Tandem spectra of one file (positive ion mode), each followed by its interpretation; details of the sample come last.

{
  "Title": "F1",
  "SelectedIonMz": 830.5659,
  "peaks": {"86.0890": 0.050, "146.9781": 0.185, "184.0717": 0.330, "305.9808": 0.078, "341.3051": [0.046, "C21H41O3+"], "387.1919": 0.043, "392.2283": 0.065, "480.2766": 0.096, "487.1527": 0.044, "569.3104": [0.044, "C29H48NO8P+•"], "625.5161": 0.063, "646.4492": 0.060, "647.5007": 0.428, "648.5039": 0.177, "649.5159": 0.056, "649.6571": 0.056, "666.6440": 0.071, "769.4688": 0.048, "771.4918": [0.259, "C43H73NaO8P+ (C3H9N lost)"], "772.5001": [0.134, "C43H74NaO8P+•"], "773.4929": [0.072, "C42H73NNaO8P+•"], "774.5057": 0.053, "826.5569": 0.045, "827.4858": 0.060, "827.5726": 0.073, "828.4670": 0.077, "828.5543": 0.160, "830.5662": [1.000, "precursor"]}
}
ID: C46H82NNaO8P+; most likely C46H82NO8P as [M+Na]+. No structure assigned. Likely class: Glycerophospholipids. RT 10.8 min.

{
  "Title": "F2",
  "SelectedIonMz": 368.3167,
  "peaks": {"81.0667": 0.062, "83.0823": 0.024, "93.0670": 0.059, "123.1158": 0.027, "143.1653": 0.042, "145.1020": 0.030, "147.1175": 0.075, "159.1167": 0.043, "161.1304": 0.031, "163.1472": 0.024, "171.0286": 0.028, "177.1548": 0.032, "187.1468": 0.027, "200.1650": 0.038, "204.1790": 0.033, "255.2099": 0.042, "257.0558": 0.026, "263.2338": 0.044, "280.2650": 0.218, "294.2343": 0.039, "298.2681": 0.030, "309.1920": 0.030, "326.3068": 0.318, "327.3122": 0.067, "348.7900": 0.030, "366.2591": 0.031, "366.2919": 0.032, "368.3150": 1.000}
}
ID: Tentative composition C22H42NO3+. A better scan would help confirm this. RT 10.9 min.

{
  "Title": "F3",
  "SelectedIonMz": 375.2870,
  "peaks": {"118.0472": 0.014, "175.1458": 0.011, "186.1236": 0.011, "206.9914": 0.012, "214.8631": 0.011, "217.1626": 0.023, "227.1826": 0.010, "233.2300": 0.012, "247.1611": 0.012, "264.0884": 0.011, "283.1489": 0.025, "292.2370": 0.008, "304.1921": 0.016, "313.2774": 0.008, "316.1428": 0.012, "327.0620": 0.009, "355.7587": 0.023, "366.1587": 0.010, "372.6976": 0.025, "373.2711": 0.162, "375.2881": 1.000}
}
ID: Tentative composition C24H39O3+. A better scan would help confirm this. RT 11.0 min.

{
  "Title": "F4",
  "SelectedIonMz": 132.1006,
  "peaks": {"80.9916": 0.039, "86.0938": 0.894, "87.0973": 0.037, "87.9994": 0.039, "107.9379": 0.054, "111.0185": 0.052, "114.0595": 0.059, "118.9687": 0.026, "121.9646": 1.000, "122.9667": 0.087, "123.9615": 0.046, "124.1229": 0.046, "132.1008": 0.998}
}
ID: Losses from the precursor: CH2O2 to 86.0938. Formula: undetermined. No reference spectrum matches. RT 10.9 min.

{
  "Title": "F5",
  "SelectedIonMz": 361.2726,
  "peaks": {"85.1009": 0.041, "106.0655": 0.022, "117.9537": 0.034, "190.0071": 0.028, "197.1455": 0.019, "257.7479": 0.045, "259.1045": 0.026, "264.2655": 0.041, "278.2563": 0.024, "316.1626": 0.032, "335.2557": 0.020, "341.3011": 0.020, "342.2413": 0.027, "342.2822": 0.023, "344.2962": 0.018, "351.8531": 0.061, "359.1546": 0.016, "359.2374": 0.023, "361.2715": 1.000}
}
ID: Tentative composition C23H37O3+. May be an in-source fragment. RT 11.0 min.

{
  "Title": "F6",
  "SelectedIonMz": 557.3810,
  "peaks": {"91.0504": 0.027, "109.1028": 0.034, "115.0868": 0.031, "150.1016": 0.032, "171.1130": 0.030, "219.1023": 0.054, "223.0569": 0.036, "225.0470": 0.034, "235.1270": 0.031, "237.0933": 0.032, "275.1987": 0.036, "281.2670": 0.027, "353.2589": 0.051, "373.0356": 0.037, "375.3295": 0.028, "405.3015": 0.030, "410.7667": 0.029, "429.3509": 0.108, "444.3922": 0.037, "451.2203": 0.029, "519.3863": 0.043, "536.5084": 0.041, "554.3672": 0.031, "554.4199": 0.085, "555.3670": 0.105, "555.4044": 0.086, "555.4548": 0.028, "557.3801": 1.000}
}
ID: Small ions: 150.1016 C8H12N3+, 115.0868 C5H11N2O+. Formula: undetermined. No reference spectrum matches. RT 11.2 min.

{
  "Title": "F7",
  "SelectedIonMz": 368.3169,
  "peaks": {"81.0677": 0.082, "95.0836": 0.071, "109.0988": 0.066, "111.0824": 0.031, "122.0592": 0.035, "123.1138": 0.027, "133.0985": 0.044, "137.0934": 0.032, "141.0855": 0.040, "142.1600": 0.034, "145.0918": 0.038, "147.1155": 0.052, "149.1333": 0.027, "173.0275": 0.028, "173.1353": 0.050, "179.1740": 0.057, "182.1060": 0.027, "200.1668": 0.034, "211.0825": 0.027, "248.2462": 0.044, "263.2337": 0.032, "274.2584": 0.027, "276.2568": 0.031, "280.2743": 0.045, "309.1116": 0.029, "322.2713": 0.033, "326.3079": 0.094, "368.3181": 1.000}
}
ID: Small ions: 147.1155 C11H15+. Formula: undetermined. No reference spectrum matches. RT 10.8 min.

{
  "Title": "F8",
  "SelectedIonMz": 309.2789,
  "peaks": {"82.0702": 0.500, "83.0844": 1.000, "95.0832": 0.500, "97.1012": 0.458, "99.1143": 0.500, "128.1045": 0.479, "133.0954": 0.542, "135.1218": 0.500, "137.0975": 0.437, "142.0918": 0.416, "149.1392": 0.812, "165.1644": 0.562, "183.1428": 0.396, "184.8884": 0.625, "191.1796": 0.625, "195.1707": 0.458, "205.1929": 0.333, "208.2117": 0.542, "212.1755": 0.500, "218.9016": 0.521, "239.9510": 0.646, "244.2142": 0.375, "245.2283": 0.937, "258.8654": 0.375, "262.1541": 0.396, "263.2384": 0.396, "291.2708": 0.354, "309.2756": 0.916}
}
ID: The ion is C20H37O2+. Much of the strong signal is not assigned to this ion. RT 10.9 min.

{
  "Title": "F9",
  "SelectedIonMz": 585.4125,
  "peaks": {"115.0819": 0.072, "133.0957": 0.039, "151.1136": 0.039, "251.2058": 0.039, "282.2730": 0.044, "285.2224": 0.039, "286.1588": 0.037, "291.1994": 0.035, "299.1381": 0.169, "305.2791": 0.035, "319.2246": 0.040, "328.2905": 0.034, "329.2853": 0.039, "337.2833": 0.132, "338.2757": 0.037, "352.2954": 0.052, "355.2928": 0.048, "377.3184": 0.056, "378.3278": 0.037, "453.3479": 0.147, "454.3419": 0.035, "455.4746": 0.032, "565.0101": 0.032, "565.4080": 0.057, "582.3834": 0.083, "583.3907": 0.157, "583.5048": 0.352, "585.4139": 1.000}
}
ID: Tentative composition C36H57O6+. A better scan would help confirm this. RT 11.1 min.

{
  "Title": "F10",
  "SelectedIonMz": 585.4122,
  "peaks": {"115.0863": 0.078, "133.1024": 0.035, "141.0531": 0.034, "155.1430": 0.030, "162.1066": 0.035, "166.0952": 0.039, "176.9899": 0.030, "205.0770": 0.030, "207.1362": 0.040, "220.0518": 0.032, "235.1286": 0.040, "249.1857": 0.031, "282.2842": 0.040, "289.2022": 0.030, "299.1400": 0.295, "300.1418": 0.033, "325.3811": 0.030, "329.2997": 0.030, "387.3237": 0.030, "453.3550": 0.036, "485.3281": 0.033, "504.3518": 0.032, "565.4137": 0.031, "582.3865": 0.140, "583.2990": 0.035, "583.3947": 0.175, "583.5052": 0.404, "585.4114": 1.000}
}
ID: Tentative composition C36H57O6+. A better scan would help confirm this. RT 11.1 min.

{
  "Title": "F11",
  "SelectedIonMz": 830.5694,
  "peaks": {"86.0916": 0.027, "146.9808": 0.184, "184.0733": [0.487, "C5H15NO4P+"], "185.0771": 0.031, "265.2544": 0.029, "300.2877": [0.038, "C18H38NO2+"], "302.1589": 0.039, "554.5134": [0.053, "C34H68NO4+"], "585.4908": 0.038, "625.4030": 0.048, "625.5233": 0.067, "626.5266": 0.037, "647.5012": 0.214, "648.4995": 0.198, "648.6268": 0.040, "649.5216": 0.059, "650.3346": 0.075, "666.6312": 0.034, "771.4893": [0.247, "C45H72O8P+ (C3H9N lost)"], "772.5007": [0.054, "C45H73O8P+•"], "773.5302": 0.031, "797.4485": 0.033, "826.6072": 0.029, "827.6024": 0.027, "828.4639": 0.041, "828.5889": 0.043, "828.7126": 0.057, "830.5695": [1.000, "precursor"]}
}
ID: Likely the lipid PC 40:8 (C48H80NO8P, [M+H]+). RT 11.1 min.

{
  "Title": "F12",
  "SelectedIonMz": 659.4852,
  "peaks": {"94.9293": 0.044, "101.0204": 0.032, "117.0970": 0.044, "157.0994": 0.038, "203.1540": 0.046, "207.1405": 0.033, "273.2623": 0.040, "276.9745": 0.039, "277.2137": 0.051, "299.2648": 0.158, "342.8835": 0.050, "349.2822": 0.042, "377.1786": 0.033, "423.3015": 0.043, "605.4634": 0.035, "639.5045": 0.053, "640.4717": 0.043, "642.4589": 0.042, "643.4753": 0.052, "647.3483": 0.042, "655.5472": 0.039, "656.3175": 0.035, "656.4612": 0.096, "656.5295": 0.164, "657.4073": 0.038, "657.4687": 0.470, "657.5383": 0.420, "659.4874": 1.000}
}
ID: Tentative composition C40H67O7+. A better scan would help confirm this. RT 11.1 min.

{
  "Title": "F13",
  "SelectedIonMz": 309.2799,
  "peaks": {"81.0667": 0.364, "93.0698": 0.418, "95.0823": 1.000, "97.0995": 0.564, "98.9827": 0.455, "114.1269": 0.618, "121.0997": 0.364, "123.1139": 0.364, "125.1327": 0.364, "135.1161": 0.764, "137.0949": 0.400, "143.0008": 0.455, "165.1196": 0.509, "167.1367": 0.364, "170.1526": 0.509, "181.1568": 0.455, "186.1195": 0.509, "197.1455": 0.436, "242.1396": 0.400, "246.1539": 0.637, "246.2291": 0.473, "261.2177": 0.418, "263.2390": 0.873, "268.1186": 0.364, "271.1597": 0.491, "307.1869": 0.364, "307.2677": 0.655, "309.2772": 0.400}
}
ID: The ion is C20H37O2+. A better scan would help confirm this. Much of the strong signal is not assigned to this ion. RT 10.9 min.

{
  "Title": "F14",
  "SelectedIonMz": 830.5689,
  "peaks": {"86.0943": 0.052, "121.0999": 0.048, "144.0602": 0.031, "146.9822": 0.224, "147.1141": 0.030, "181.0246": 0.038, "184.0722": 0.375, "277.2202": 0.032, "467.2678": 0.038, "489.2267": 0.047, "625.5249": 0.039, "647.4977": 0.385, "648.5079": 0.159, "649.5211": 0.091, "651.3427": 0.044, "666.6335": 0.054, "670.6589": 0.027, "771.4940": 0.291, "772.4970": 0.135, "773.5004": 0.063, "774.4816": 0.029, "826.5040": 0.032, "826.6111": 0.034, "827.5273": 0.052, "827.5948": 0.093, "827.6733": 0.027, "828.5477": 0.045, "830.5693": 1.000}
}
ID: Losses from the precursor: C3H9N to 771.4940. Small ions: 121.0999 C9H13+. Formula: undetermined. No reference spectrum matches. RT 11.1 min.

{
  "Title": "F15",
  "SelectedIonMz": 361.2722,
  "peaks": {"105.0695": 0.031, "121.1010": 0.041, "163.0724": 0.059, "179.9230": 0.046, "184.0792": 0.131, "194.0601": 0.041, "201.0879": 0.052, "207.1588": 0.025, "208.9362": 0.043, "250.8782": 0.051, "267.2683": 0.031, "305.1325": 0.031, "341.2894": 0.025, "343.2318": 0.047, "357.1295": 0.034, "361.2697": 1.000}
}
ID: Small ions: 121.1010 C9H13+, 105.0695 C8H9+. Formula: undetermined. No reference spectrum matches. RT 11.0 min.

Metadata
Organism: Mus musculus
Acquired on: maXis
Study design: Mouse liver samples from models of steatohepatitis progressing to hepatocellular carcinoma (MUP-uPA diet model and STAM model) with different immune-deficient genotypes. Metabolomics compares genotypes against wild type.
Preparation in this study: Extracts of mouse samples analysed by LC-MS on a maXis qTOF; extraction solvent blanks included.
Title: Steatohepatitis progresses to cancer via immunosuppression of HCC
